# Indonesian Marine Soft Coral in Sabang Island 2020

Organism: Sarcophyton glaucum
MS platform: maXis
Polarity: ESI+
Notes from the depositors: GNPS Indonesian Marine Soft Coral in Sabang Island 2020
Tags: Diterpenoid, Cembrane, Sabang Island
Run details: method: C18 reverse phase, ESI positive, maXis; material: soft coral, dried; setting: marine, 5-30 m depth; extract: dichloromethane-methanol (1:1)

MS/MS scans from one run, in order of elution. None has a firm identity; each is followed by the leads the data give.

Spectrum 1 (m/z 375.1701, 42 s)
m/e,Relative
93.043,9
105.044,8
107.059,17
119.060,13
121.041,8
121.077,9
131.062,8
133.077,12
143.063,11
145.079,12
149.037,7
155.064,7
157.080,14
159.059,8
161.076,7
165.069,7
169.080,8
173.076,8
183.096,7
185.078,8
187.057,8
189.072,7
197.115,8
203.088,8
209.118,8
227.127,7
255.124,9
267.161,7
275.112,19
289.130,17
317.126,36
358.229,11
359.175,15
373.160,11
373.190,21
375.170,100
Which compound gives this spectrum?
Small ions: 119.060 C7H7N2+. Formula: undetermined. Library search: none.

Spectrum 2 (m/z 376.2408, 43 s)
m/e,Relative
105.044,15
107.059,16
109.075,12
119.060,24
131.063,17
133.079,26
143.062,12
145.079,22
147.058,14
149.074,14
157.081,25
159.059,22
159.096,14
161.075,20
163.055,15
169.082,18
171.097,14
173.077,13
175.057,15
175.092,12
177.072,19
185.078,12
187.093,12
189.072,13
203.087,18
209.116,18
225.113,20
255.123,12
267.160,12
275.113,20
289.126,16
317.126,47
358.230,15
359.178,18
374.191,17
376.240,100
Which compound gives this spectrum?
Mass differences fit H2O to 358.230. Small ions: 119.060 C7H7N2+. Formula: undetermined. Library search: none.

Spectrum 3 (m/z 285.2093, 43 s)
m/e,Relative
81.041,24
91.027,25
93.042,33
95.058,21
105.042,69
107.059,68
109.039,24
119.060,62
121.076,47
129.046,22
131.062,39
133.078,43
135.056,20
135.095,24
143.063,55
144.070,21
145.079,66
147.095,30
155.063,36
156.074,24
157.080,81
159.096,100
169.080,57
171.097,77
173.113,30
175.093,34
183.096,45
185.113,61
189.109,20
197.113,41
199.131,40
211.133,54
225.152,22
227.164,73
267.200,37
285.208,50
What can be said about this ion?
Small ions: 119.060 C7H7N2+. Formula: undetermined. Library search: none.

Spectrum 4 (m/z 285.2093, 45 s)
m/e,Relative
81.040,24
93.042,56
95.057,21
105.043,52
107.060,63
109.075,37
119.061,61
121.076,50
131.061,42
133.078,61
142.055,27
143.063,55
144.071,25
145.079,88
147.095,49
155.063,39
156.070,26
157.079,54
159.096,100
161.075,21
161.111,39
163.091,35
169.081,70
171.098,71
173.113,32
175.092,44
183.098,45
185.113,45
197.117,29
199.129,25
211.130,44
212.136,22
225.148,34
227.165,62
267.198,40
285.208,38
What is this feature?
Mass differences fit H2O to 267.198. Formula: undetermined. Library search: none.

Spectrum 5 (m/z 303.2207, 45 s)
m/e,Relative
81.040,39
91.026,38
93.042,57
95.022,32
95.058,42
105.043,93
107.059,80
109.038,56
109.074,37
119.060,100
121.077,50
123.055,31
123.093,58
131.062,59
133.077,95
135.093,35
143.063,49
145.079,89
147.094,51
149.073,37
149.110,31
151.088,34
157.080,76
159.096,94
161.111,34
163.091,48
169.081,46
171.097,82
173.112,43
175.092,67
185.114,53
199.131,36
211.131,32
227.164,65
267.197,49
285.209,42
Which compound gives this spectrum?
Mass differences fit H2O to 285.209. Formula: undetermined. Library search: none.

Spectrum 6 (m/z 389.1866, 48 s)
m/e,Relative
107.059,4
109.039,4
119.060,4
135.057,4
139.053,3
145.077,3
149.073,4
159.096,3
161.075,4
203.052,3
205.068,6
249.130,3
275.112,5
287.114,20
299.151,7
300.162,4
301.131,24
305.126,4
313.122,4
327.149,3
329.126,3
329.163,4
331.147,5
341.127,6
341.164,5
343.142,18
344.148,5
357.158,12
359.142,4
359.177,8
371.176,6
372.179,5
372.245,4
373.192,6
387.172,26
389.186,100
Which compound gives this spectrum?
Mass differences fit H2O to 371.176. Best ion formula, uncertain: C24H25N2O3+. This scan alone may not settle the call.

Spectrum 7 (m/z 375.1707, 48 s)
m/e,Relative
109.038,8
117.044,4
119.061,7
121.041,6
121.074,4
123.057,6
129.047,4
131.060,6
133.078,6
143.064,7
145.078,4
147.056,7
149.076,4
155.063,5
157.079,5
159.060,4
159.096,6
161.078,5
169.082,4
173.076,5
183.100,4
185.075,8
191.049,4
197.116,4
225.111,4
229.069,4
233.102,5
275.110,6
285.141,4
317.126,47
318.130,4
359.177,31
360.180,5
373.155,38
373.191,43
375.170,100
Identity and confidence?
Small ions: 119.061 C7H7N2+, 117.044 C7H5N2+. Formula: undetermined. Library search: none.

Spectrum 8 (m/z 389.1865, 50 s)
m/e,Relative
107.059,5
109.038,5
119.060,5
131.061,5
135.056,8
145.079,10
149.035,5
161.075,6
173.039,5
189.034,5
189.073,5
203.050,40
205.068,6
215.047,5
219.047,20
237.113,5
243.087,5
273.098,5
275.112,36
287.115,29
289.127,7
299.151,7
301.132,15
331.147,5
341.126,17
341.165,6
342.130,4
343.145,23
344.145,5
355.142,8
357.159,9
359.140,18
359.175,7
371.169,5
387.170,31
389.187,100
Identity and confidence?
Reads as metal adduct ion. Estimated probability 0.50.

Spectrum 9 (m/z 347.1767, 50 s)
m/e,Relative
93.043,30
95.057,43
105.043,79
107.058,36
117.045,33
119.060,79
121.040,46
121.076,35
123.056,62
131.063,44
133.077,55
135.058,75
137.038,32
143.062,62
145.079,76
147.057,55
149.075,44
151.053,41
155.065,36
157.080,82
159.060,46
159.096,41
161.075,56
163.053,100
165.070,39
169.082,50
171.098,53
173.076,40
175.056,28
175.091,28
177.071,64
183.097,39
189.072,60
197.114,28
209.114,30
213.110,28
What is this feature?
Small ions: 165.070 C13H9+, 119.060 C7H7N2+, 117.045 C7H5N2+. Formula: undetermined. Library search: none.

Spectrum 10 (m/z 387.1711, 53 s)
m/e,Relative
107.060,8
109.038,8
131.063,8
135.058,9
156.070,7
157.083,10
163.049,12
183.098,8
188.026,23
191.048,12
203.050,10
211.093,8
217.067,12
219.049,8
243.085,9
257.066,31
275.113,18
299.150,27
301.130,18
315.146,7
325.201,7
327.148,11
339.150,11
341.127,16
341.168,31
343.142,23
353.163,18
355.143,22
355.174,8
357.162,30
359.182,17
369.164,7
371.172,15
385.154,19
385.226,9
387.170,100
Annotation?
Mass differences fit CH4O to 355.143, C2H4O2 to 327.148. Best ion formula, uncertain: C24H23N2O3+. This scan alone may not settle the call.

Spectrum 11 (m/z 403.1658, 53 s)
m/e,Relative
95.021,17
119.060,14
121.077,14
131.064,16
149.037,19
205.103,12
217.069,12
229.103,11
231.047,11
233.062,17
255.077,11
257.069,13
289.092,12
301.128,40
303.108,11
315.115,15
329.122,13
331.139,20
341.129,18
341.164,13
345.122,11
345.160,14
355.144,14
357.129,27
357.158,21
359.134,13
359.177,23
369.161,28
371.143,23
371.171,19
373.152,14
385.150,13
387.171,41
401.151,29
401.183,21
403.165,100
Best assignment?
Small ions: 119.060 C7H7N2+. Formula: undetermined. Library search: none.

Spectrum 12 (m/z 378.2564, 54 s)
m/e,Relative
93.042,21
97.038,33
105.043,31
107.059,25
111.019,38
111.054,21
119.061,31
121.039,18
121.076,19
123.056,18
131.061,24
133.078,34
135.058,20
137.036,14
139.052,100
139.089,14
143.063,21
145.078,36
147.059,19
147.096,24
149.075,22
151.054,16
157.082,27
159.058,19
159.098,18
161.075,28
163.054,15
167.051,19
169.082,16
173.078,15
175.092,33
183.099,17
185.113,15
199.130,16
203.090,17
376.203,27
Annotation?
Small ions: 119.061 C7H7N2+, 111.019 C4H3N2O2+. Formula: undetermined. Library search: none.

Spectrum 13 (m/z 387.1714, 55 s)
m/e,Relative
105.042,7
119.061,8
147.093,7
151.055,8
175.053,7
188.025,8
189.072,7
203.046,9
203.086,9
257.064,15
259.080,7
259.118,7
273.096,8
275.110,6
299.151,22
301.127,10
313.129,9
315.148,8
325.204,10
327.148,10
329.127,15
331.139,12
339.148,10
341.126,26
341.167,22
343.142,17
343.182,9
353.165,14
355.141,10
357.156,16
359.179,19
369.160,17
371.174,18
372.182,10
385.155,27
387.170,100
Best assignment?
Mass differences fit H2O to 369.160. Best ion formula, uncertain: C24H23N2O3+. This scan alone may not settle the call.

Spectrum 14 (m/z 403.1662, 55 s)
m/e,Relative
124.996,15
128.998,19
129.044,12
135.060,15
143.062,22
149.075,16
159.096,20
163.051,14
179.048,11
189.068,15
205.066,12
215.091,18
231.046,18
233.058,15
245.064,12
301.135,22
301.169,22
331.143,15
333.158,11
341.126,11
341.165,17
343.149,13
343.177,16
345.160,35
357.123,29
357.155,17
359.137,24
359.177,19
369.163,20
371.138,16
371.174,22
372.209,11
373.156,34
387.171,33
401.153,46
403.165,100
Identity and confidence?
Mass differences fit CO2 to 359.177, C2H6O to 357.123. Formula: undetermined. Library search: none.

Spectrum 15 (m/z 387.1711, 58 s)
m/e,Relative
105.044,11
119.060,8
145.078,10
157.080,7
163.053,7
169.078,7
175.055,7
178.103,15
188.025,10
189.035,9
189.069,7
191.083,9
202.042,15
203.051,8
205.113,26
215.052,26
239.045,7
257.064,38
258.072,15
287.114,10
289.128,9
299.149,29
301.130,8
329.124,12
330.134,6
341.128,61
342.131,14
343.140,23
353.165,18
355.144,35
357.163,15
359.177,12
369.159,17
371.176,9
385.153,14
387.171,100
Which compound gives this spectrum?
Reads as calcium adduct ion (CaC18H30NO4Na+). Estimated probability 0.61.

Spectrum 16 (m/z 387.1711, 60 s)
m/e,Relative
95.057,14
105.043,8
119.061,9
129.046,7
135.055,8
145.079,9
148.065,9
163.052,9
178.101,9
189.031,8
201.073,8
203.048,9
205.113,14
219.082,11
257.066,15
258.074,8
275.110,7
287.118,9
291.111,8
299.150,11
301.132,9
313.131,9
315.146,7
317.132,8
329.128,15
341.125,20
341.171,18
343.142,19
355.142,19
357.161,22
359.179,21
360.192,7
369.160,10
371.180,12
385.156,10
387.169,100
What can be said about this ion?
Mass differences fit H2O to 369.160, CH2O to 357.161. Fragment formulas: 369.160 C24H21N2O2+, 357.161 C23H21N2O2+, 329.128 C21H17N2O2+. Best ion formula, uncertain: C24H23N2O3+.
